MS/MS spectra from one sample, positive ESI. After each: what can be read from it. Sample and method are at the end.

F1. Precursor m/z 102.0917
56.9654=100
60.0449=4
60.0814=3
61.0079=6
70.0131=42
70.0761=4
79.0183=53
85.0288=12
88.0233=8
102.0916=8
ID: No formula scored well. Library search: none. Elutes at 7.6 min.

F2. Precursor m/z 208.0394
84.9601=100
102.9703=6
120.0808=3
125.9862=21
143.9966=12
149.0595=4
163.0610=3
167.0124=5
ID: Likely inorganic or metal-containing ion. Elutes at 7.7 min.

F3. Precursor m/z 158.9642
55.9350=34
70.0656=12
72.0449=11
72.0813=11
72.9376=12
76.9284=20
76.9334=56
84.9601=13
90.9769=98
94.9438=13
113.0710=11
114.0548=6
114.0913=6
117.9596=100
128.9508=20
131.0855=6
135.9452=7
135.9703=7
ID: Likely inorganic or metal-containing ion. Elutes at 7.6 min.

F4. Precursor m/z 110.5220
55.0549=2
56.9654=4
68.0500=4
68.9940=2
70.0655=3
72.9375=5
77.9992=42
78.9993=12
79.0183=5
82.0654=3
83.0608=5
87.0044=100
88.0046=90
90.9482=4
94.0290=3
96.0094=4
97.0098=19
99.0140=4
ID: No formula scored well. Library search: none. Elutes at 7.4 min.

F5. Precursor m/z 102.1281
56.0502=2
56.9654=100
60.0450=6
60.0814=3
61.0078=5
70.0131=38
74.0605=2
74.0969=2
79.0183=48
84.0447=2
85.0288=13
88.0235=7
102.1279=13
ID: No formula scored well. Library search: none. Elutes at 7.6 min.

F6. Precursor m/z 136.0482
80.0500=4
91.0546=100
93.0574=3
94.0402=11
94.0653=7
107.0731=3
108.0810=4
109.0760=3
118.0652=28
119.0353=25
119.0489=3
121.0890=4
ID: Tentative composition C4H7N3NaO+. This ion alone may not settle the call. Elutes at 7.7 min.

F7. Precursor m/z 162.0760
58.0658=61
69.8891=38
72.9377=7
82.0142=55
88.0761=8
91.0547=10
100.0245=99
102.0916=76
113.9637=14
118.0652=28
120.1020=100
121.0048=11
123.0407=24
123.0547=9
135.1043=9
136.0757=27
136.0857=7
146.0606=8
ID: Tentative composition C6H12NO4+. This ion alone may not settle the call. Some main peaks are unassigned, so the spectrum may be mixed. Elutes at 7.4 min.

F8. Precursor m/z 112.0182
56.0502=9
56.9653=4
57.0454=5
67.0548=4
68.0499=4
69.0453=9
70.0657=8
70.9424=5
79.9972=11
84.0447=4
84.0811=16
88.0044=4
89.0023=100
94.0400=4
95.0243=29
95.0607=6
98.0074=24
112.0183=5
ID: No formula scored well. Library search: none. Elutes at 7.5 min.

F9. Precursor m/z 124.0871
78.0342=4 C5H4N+ (CH6N2 lost)
80.0499=18 C5H6N+ (CH4N2 lost)
81.0532=4
83.0608=11 C4H7N2+ (C2H3N lost)
96.0447=24
107.0605=5 C6H7N2+ (NH3 lost)
112.0394=2
124.0868=100 C6H10N3+ (precursor)
ID: The ion is C6H10N3+. Elutes at 7.4 min.

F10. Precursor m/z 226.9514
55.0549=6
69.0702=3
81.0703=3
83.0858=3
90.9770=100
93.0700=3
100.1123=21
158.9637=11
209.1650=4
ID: Likely salt cluster ion: C3H3O6Na4+. Elutes at 7.6 min.

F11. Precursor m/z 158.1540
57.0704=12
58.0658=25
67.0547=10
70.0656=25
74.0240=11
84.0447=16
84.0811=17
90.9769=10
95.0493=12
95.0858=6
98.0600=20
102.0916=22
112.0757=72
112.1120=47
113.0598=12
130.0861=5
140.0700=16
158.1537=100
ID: Ion C9H20NO+, likely [M+H]+ of C9H19NO; structure open. Elutes at 7.7 min.

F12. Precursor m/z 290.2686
56.0501=10 C3H6N+
57.0705=7 C4H9+
58.0656=5 C3H8N+
60.0449=1
71.0859=2 C5H11+
74.0604=10 C3H8NO+
86.0603=2
88.0760=33 C4H10NO+
118.0862=5 C5H12NO2+
122.0812=6 C4H12NO3+
189.8597=1
201.1123=1
242.2472=43 C15H32NO+ (CH4O2 lost)
267.0567=1
290.2681=100 C16H36NO3+ (precursor)
ID: Ion C16H36NO3+, likely [M+H]+ of C16H35NO3; structure open. Likely class: Organonitrogen compounds. Elutes at 7.8 min.
Chance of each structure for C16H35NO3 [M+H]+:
N,N-bis(2-hydroxyethyl)dodecan-1-amine oxide, CCCCCCCCCCCC[N+]([O-])(CCO)CCO: 0.49
something else: 0.51

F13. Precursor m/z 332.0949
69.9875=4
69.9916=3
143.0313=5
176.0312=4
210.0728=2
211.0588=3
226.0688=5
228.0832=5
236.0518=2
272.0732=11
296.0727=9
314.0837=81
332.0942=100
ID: The ion is C11H19NNaO9+. Elutes at 7.6 min.

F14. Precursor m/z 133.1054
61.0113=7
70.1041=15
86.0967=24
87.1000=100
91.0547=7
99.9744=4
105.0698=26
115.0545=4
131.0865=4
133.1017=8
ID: Precursor loses CH2O2 to 87.1000. No formula scored well. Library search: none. Elutes at 7.7 min.

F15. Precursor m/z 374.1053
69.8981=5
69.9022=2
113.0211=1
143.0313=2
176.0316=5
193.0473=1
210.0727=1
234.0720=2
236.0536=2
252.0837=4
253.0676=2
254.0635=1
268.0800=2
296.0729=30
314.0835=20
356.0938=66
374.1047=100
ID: Ion C13H21NNaO10+, likely [M+Na]+ of C13H21NO10; structure open. Elutes at 7.6 min.

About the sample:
Instrument: Q Exactive Plus
Sample metadata: run type: blank; method: C8 reverse phase, positive mode ddMS2, Q Exactive Plus
Project: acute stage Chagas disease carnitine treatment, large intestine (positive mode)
